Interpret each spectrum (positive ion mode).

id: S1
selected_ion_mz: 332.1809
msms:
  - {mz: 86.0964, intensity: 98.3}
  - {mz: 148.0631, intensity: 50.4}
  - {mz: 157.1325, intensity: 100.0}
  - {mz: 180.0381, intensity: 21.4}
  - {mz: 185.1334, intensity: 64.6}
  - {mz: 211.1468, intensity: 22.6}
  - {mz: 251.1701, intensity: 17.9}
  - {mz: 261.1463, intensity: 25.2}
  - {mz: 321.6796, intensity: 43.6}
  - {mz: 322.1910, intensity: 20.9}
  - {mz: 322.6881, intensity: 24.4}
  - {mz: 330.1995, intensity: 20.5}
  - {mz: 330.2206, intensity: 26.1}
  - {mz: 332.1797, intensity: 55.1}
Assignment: Ion formula C14H26N3O6+; adduct and structure open. This scan alone may not settle the call. Observed at 92 s.

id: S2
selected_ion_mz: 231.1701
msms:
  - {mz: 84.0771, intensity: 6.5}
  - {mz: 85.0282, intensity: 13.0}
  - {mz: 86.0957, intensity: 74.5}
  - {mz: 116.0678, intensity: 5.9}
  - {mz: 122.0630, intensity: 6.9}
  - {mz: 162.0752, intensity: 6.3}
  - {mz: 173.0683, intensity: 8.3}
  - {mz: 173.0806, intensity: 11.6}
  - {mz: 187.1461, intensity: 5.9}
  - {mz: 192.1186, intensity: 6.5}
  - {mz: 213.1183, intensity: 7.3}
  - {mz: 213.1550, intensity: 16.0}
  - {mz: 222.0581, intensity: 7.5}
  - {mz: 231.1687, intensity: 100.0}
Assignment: Likely formula C11H22N2O3 ([M+H]+, ion C11H23N2O3+). Class: Carboxylic acids and derivatives. Observed at 98 s.
Peak assignments: 231.1687: C11H23N2O3+ (precursor); 86.0957: C5H12N+; 85.0282: C4H5O2+

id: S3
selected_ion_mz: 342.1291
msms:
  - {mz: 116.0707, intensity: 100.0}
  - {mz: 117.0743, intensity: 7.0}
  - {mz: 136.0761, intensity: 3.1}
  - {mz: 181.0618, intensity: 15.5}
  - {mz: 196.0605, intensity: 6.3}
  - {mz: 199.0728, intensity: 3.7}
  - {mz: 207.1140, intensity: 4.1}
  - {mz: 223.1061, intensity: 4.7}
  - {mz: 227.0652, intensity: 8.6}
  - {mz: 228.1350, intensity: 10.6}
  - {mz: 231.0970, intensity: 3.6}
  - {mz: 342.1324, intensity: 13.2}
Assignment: Ion formula probably C14H20N3O7+. Observed at 98 s.
Peak assignments: 342.1324: C14H20N3O7+ (precursor); 228.1350: C10H18N3O3+; 227.0652: C9H11N2O5+; 223.1061: C11H15N2O3+; 207.1140: C11H15N2O2+; 196.0605: C9H10NO4+; 181.0618: C8H9N2O3+; 116.0707: C5H10NO2+
Chance of each structure: 0.09 Glu-Asp-Pro, NC(CCC(=O)O)C(=O)NC(CC(=O)O)C(=O)N1CCCC1C(=O)O as [M+H-H2O]+; 0.03 O=C(O)CC(NC(=O)C1CCC(=O)N1)C(=O)N1CCCC1C(=O)O as [M+H]+ (in silico); 0.88 something else

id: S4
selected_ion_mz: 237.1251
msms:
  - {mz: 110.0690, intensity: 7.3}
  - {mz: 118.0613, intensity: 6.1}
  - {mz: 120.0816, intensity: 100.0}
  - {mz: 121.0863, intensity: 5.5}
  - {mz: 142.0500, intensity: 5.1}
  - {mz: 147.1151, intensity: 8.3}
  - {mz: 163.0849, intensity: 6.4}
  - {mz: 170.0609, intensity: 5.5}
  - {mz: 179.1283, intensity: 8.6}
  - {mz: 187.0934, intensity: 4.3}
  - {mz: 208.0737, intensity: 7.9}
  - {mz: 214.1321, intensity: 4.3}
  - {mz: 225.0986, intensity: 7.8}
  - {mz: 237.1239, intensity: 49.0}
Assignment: Ion formula probably C12H17N2O3+. Observed at 99 s.
Peak assignments: 237.1239: C12H17N2O3+ (precursor); 170.0609: C11H8NO+ loss of CH9NO2; 163.0849: C9H11N2O+ loss of C3H6O2; 147.1151: C11H15+ loss of CH2N2O3; 142.0500: C6H8NO3+ loss of C6H9N; 120.0816: C8H10N+

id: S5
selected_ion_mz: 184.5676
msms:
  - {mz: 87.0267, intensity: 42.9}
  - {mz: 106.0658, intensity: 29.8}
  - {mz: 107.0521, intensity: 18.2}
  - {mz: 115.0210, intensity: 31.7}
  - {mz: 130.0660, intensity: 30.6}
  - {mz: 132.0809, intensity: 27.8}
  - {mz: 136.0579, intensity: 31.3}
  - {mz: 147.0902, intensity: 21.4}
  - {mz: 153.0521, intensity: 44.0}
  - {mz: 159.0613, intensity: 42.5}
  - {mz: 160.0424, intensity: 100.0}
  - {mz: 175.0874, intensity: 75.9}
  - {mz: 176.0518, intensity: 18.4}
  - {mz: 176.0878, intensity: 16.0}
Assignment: No annotation. Observed at 101 s.

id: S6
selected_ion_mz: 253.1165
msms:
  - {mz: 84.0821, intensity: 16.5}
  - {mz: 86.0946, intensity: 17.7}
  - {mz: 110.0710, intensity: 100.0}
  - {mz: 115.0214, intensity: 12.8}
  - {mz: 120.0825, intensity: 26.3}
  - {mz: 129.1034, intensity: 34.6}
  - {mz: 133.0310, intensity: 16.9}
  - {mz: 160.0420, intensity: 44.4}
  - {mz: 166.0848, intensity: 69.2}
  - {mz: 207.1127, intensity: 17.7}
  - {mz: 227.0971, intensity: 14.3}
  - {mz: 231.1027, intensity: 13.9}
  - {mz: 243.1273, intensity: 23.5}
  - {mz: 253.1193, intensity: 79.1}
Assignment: Tentatively Ser-phe, NC(CO)C(=O)NC(Cc1ccccc1)C(=O)O or a related isomer (C12H16N2O4, [M+H]+). This scan alone may not settle the call. Observed at 104 s.
Peak assignments: 253.1193: C12H17N2O4+ (precursor); 207.1127: C11H15N2O2+ loss of CH2O2; 166.0848: C9H12NO2+ loss of C3H5NO2; 129.1034: C6H13N2O+; 86.0946: C5H12N+; 84.0821: C5H10N+
Chance of each structure for C12H16N2O4 [M+H]+: 0.19 Ser-phe, NC(CO)C(=O)NC(Cc1ccccc1)C(=O)O; 0.81 something else

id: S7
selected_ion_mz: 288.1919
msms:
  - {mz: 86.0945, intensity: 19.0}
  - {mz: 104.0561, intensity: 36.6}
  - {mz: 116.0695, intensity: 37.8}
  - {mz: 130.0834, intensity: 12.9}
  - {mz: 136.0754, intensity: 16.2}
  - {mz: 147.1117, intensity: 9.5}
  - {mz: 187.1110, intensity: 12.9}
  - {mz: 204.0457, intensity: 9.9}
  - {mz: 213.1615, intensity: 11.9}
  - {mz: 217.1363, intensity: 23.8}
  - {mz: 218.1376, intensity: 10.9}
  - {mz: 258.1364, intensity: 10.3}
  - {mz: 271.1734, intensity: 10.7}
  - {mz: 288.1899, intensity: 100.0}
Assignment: Ion formula probably C13H26N3O4+. This scan alone may not settle the call. Observed at 106 s.

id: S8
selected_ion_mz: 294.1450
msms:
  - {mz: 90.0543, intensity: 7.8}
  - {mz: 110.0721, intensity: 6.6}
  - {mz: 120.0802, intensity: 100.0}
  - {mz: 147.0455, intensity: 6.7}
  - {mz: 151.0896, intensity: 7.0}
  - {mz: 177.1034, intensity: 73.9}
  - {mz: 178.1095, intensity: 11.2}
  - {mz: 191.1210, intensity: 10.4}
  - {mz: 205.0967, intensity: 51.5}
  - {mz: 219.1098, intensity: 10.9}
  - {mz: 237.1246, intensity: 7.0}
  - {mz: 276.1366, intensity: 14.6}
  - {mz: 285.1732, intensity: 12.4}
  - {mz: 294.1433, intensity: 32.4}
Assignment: Likely formula C14H19N3O4 ([M+H]+, ion C14H20N3O4+). Observed at 107 s.
Peak assignments: 294.1433: C14H20N3O4+ (precursor); 276.1366: C14H18N3O3+ loss of H2O; 237.1246: C12H17N2O3+ loss of C2H3NO; 205.0967: C11H13N2O2+ loss of C3H7NO2; 177.1034: C10H13N2O+; 147.0455: C9H7O2+; 120.0802: C8H10N+; 110.0721: C5H8N3+; 90.0543: C3H8NO2+
Chance of each structure for C14H19N3O4 [M+H]+: 0.18 Gly-Phe-Ala, CC(NC(=O)C(Cc1ccccc1)NC(=O)CN)C(=O)O; 0.16 Phe-Gly-Ala, CC(NC(=O)CNC(=O)C(N)Cc1ccccc1)C(=O)O; 0.04 NCC(=O)NC(Cc1ccccc1)C(=O)NCCC(=O)O (in silico); 0.62 something else

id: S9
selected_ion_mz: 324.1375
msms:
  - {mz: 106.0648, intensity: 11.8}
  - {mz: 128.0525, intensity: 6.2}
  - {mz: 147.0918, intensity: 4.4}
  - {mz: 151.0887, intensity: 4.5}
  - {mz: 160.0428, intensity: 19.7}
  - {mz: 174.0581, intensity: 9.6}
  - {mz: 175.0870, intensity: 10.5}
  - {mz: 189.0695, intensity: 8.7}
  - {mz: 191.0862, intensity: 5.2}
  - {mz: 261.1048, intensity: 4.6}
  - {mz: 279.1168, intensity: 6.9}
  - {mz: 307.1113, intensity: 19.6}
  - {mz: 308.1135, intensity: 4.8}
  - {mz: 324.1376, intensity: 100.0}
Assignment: Tentatively CC1(C)SC(CNC(=O)C(N)c2ccccc2)NC1C(=O)O (C15H21N3O3S, [M+H]+). Class: Carboxylic acids and derivatives. Observed at 111 s.
Peak assignments: 324.1376: C15H22N3O3S+ (precursor); 307.1113: C15H19N2O3S+ loss of NH3; 279.1168: C14H19N2O2S+ loss of CH3NO; 261.1048: C14H17N2OS+ loss of CH5NO2; 191.0862: C7H15N2O2S+; 189.0695: C7H13N2O2S+; 175.0870: C10H11N2O+; 174.0581: C7H12NO2S+; 160.0428: C6H10NO2S+; 151.0887: C5H15N2OS+; 147.0918: C9H11N2+; 128.0525: C6H10NS+; 106.0648: C7H8N+
Chance of each structure for C15H21N3O3S [M+H]+: 0.70 CC1(C)SC(CNC(=O)C(N)c2ccccc2)NC1C(=O)O; 0.30 something else

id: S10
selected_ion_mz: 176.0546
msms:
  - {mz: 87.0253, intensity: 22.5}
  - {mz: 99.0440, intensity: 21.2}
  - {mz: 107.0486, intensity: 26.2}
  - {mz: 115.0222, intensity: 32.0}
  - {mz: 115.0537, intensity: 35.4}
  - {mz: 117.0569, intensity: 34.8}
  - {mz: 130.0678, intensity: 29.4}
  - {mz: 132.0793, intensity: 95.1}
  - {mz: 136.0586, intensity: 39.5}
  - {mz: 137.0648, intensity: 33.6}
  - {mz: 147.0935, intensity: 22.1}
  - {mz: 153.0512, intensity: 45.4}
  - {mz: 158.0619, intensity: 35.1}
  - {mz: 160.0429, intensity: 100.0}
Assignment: No annotation. Observed at 111 s.

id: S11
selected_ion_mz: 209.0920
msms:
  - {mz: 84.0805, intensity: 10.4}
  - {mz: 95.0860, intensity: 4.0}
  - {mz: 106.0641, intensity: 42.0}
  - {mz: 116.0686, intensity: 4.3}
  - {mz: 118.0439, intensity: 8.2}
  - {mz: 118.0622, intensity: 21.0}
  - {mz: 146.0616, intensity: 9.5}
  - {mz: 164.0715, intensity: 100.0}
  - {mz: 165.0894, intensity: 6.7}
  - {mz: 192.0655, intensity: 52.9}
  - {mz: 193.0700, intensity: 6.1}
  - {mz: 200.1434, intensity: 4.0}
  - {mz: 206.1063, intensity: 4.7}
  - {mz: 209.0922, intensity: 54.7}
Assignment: Tentatively 2-[[(2S)-2-amino-2-phenylacetyl]amino]acetic acid, NC(C(=O)NCC(=O)O)c1ccccc1 or a related isomer (C10H12N2O3, [M+H]+). Class: Carboxylic acids and derivatives. Observed at 111 s.
Peak assignments: 209.0922: C10H13N2O3+ (precursor); 192.0655: C10H10NO3+ loss of NH3; 164.0715: C9H10NO2+ loss of CH3NO; 146.0616: C9H8NO+ loss of CH5NO2; 106.0641: C7H8N+; 95.0860: C7H11+; 84.0805: C5H10N+
Chance of each structure for C10H12N2O3 [M+H]+: 0.65 2-[[(2S)-2-amino-2-phenylacetyl]amino]acetic acid, NC(C(=O)NCC(=O)O)c1ccccc1; 0.35 something else

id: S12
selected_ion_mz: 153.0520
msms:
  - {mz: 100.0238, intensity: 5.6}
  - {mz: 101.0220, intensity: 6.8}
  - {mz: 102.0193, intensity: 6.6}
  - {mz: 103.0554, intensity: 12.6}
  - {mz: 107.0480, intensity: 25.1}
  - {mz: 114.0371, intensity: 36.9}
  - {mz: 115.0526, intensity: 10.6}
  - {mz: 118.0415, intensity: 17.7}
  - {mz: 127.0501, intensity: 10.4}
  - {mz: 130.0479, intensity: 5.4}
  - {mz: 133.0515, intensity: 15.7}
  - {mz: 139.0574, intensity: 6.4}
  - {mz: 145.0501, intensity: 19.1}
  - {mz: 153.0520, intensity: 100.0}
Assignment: Ion formula probably C6H10NaO3+. This ion alone may not settle the call. Observed at 114 s.

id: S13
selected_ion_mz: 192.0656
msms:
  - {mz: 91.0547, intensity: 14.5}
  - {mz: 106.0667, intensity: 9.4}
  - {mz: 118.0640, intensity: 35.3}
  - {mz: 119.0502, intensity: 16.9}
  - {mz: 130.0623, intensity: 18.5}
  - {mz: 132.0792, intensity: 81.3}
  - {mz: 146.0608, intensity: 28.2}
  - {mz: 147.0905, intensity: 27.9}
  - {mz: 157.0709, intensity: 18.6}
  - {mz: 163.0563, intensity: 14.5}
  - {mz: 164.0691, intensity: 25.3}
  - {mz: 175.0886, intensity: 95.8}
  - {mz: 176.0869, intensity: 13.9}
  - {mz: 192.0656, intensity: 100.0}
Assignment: Ion formula probably C10H10NO3+. Observed at 115 s.
Peak assignments: 192.0656: C10H10NO3+ (precursor); 164.0691: C9H10NO2+ loss of CO; 146.0608: C9H8NO+ loss of CH2O2; 119.0502: C8H7O+ loss of C2H3NO2; 118.0640: C8H8N+ loss of C2H2O3; 106.0667: C7H8N+ loss of C3H2O3; 91.0547: C7H7+

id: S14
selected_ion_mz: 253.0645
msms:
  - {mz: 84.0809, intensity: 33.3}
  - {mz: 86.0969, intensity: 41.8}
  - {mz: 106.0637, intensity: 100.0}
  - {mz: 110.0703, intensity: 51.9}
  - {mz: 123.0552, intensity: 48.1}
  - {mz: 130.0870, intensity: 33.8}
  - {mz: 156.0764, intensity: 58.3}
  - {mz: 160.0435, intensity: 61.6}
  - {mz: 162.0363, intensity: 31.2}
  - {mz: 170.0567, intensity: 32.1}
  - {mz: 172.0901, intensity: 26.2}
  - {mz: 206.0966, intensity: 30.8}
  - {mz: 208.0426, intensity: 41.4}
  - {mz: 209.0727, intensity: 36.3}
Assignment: Precursor loses CO2 to 209.0727, CH3NO to 208.0426. Tentative formulas, best first: C11H13N2O3S+ (69% of fragment height). The first would be C11H12N2O3S as [M+H]+. If C11H13N2O3S+: fragments: 209.0727 C10H13N2OS+, 208.0426 C10H10NO2S+, 162.0363 C9H8NS+, 160.0435 C6H10NO2S+, 123.0552 C6H7N2O+, 106.0637 C7H8N+, 84.0809 C5H10N+. Observed at 115 s.

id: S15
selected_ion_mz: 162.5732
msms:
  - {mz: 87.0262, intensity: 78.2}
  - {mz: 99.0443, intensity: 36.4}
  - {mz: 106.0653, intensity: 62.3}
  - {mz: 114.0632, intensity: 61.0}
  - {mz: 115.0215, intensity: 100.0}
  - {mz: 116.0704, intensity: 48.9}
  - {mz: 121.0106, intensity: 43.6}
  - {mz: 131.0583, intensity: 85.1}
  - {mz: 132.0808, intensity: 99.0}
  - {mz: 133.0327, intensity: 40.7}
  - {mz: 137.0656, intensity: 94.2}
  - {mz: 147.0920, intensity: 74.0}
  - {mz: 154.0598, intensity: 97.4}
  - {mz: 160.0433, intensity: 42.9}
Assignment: No annotation. Observed at 117 s.

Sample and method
Species: Mus musculus
Mass spectrometer: maXis
Preparation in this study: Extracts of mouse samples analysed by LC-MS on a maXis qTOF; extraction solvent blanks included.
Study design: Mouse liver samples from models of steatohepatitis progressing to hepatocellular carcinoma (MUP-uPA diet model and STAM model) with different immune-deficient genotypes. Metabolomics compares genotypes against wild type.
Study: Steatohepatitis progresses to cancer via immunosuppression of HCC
